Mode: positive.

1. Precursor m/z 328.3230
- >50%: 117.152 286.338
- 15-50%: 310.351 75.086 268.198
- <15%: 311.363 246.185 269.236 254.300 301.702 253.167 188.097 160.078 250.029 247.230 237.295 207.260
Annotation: Tentative composition C20H42NO2+. Some main peaks are unassigned, so the spectrum may be mixed. Observed at 31.2 min.

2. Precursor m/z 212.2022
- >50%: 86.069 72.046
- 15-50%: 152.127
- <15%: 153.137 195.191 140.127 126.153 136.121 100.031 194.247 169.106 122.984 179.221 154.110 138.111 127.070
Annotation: Tentative composition C13H26NO+. This scan alone may not settle the call. Some main peaks are unassigned, so the spectrum may be mixed. Observed at 31.2 min.

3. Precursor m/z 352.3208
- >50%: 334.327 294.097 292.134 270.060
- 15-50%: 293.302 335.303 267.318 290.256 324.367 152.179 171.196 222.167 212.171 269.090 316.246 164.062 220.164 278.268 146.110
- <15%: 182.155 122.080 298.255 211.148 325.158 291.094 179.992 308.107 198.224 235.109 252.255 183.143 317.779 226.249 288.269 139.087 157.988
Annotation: Tentative composition C20H43NNaO2+. Another ion of the same compound would help confirm this. Some main peaks are unassigned, so the spectrum may be mixed. Observed at 31.2 min.

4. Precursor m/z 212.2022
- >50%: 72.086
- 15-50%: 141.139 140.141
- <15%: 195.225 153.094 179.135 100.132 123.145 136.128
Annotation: Tentative composition C13H26NO+. This scan alone may not settle the call. Some main peaks are unassigned, so the spectrum may be mixed. Observed at 31.3 min.

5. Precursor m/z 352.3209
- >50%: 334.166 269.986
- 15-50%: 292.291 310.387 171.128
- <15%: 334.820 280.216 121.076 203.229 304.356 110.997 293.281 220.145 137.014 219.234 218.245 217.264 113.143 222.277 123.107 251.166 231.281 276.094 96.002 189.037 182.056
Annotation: Ion formula C20H43NNaO2+; adduct and structure open. Another ion of the same compound would help confirm this. Some main peaks are unassigned, so the spectrum may be mixed. Observed at 31.4 min.

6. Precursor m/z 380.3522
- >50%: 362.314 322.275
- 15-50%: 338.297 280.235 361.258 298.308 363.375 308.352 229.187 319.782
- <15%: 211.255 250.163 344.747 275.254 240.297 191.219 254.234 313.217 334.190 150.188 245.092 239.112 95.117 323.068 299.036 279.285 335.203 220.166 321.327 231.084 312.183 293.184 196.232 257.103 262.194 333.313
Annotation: Ion formula C22H47NNaO2+; adduct and structure open. Another ion of the same compound would help confirm this. Observed at 31.4 min.

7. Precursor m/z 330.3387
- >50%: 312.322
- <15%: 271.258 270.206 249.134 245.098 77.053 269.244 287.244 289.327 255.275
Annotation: Tentative composition C20H44NO2+. Some main peaks are unassigned, so the spectrum may be mixed. Observed at 31.4 min.

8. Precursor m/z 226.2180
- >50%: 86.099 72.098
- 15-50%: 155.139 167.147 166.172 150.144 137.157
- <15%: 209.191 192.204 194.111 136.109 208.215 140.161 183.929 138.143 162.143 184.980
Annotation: Tentative composition C14H28NO+. This scan alone may not settle the call. Some main peaks are unassigned, so the spectrum may be mixed. Observed at 31.4 min.

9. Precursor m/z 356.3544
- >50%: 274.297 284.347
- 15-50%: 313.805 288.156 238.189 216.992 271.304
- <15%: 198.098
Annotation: Ion formula C22H46NO2+; adduct and structure open. Some main peaks are unassigned, so the spectrum may be mixed. Observed at 31.4 min.

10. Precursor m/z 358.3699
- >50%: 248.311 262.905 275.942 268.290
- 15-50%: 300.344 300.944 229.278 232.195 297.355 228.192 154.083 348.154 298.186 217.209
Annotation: Ion formula C22H48NO2+; adduct and structure open. Observed at 31.4 min.

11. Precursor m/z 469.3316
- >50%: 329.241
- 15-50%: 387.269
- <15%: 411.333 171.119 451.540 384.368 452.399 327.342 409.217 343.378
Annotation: Tentative composition C28H46NaO4+. This scan alone may not settle the call. Some main peaks are unassigned, so the spectrum may be mixed. Observed at 31.4 min.

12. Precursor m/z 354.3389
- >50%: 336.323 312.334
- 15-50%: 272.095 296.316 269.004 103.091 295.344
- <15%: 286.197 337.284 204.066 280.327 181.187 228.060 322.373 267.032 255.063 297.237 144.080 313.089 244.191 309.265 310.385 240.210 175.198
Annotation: Tentative composition C22H44NO2+. This scan alone may not settle the call. Some main peaks are unassigned, so the spectrum may be mixed. Observed at 31.5 min.

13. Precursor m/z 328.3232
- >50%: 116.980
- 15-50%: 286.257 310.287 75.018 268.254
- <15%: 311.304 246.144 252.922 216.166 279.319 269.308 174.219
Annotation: Tentative composition C20H42NO2+. Some main peaks are unassigned, so the spectrum may be mixed. Observed at 31.5 min.

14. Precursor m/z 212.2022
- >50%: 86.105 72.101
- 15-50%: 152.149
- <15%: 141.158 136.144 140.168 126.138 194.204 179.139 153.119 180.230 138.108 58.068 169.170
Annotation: Ion formula C13H26NO+; adduct and structure open. This scan alone may not settle the call. Some main peaks are unassigned, so the spectrum may be mixed. Observed at 31.5 min.

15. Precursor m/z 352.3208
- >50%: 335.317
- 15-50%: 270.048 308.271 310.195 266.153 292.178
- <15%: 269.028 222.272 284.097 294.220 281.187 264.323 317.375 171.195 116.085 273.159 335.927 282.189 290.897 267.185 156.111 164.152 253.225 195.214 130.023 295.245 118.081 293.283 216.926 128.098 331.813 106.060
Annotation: Tentative composition C20H43NNaO2+. Another ion of the same compound would help confirm this. Some main peaks are unassigned, so the spectrum may be mixed. Observed at 31.5 min.

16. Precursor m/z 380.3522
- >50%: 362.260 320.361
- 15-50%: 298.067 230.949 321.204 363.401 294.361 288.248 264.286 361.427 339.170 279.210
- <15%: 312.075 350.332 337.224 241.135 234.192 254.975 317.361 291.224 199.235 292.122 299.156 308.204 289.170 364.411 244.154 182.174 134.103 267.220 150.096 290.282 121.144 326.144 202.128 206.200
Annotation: Tentative composition C22H47NNaO2+. Another ion of the same compound would help confirm this. Observed at 31.5 min.

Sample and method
Organism: Homo sapiens
Instrument: LTQ Orbitrap Velos
Study design: Lipidomics of human HEK293T cells to see how SARS-CoV-2 changes host lipids. Cells were either infected with SARS-CoV-2 or mock-infected, or transfected with individual viral proteins or an empty vector control.
Strain: HEK293T
Time: 48 h
Treatment: viral protein E plasmid
Material: cells
Data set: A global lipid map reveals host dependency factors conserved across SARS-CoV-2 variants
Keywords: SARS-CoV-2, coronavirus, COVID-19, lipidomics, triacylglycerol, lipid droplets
